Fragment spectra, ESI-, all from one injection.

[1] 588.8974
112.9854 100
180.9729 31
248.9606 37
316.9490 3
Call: Likely inorganic or metal-containing ion. (p = 0.80). Eluted at 14.3 min. Collision energy 30.

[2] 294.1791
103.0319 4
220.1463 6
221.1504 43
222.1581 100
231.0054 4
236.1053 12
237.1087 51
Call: The ion is C17H25O4-. The selected precursor is its M+1 isotope peak. Eluted at 14.3 min. Collision energy 30.

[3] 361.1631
80.9711 6
89.0241 11 C3H5O3-
92.8578 6
178.2023 7
202.9776 7
220.1459 10
221.1548 79 C14H21O2-
236.1054 100 C13H16O4-•
293.1762 10 C17H25O4- loss of CHNaO2
Call: [M-H+HCOONa]- of C17H26O4; best candidate, uncertain: CC(C)(C)C1=CC(O)(CCC(=O)O)C=C(C(C)(C)C)C1=O. Another ion of the same compound would help confirm this. (p = 0.52). Eluted at 14.3 min. Collision energy 30.

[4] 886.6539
83.1098 9
145.0765 11
156.9726 11
260.2704 10
279.2330 100 C18H31O2-
339.3264 26 C22H43O2-
408.9897 13
533.2344 11
555.9961 13
820.7358 12
Call: A weak lead: PC 40:2, C48H92NO8P, [M+HCOO]-. (p = 0.55). Eluted at 14.3 min. Collision energy 30.

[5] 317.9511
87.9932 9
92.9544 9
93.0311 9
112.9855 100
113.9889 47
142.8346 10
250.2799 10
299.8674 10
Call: Likely inorganic or metal-containing ion. This scan alone may not settle the call. (p = 0.78). Eluted at 14.3 min. Collision energy 30.

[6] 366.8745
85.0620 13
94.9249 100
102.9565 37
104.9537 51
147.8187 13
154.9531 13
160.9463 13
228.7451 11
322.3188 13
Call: Likely inorganic or metal-containing ion. (p = 0.80). Eluted at 14.3 min. Collision energy 30.

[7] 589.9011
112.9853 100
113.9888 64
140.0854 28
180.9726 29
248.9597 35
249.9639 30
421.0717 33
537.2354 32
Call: Likely inorganic or metal-containing ion. (p = 0.80). Eluted at 14.3 min. Collision energy 30.

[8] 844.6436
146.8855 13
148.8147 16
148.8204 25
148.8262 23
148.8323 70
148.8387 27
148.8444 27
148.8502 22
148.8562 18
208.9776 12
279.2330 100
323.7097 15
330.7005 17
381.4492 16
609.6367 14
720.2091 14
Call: Best ion formula, uncertain: C47H91NO9P-. This scan alone may not settle the call. Some main peaks are unassigned, so the spectrum may be mixed. Eluted at 14.3 min. Collision energy 30.

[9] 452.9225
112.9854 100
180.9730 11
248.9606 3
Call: Probably not a sample metabolite as such: salt cluster ion, C7H7O14Na6-. (p = 0.96). Eluted at 14.3 min. Collision energy 30.

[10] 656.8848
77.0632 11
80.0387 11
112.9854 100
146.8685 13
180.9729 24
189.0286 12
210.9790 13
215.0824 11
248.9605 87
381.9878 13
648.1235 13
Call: Likely inorganic or metal-containing ion. (p = 0.80). Eluted at 14.3 min. Collision energy 30.

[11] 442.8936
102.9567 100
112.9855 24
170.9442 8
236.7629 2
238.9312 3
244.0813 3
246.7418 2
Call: Likely inorganic or metal-containing ion. (p = 0.80). Eluted at 14.3 min. Collision energy 30.

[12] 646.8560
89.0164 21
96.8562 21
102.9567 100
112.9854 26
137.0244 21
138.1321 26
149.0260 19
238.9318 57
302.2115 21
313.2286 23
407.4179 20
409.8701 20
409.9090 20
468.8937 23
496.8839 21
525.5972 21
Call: Likely inorganic or metal-containing ion. (p = 0.65). Eluted at 14.3 min. Collision energy 30.

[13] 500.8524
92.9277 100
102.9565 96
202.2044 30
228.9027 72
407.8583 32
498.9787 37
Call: Probably not a sample metabolite as such: salt cluster ion, C6O6Cl2F9Na4-. (p = 0.84). Eluted at 14.3 min. Collision energy 30.

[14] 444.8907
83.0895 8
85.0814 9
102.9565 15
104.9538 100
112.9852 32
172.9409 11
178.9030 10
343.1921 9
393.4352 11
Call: Likely inorganic or metal-containing ion. (p = 0.80). Eluted at 14.3 min. Collision energy 30.

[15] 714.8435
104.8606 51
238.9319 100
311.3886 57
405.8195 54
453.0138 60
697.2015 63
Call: Probably not a sample metabolite as such: salt cluster ion, C10H10O20ClNa10-. This scan alone may not settle the call. (p = 0.76). Eluted at 14.3 min. Collision energy 30.

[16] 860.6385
281.2485 100 C18H33O2-
311.2959 43 C20H39O2-
357.9223 15
373.3077 12
406.1980 13 C18H33NO7P-
428.2499 15
555.0438 17
629.1862 13
720.8896 14
Call: Likely the lipid PC 38:1 (C46H90NO8P, [M+HCOO]-). (p = 0.82). Eluted at 14.3 min. Collision energy 30.

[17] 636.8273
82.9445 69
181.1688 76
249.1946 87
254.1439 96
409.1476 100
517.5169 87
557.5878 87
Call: Likely inorganic or metal-containing ion. This scan alone may not settle the call. (p = 0.78). Eluted at 14.3 min. Collision energy 30.

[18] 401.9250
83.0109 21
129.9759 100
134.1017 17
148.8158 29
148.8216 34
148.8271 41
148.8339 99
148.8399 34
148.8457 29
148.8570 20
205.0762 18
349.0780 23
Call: Likely inorganic or metal-containing ion. (p = 0.80). Eluted at 14.3 min. Collision energy 30.

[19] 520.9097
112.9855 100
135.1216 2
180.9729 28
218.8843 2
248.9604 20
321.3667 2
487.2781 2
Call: Likely inorganic or metal-containing ion. (p = 0.80). Eluted at 14.3 min. Collision energy 30.

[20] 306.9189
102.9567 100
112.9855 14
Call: Likely inorganic or metal-containing ion. (p = 0.65). Eluted at 14.3 min. Collision energy 30.

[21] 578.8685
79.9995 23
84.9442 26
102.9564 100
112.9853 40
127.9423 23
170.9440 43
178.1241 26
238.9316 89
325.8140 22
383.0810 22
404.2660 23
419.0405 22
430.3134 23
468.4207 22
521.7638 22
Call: Likely inorganic or metal-containing ion. (p = 0.65). Eluted at 14.3 min. Collision energy 30.

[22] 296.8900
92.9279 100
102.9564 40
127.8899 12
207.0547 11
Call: Likely inorganic or metal-containing ion. (p = 0.65) The spectrum may be mixed. Eluted at 14.4 min. Collision energy 30.

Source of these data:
Source: Helicoverpa armigera
Acquired on: Thermo Fusion Tribrid Orbitrap
This injection: treatment: artificial diet (control); medium: artificial diet; time: late response (48 h); method: negative mode; material: whole larvae; chromatography: Reversed phase; ACQUITY UPLC HSS T3 (100 x 2.1mm,1.8um)
Data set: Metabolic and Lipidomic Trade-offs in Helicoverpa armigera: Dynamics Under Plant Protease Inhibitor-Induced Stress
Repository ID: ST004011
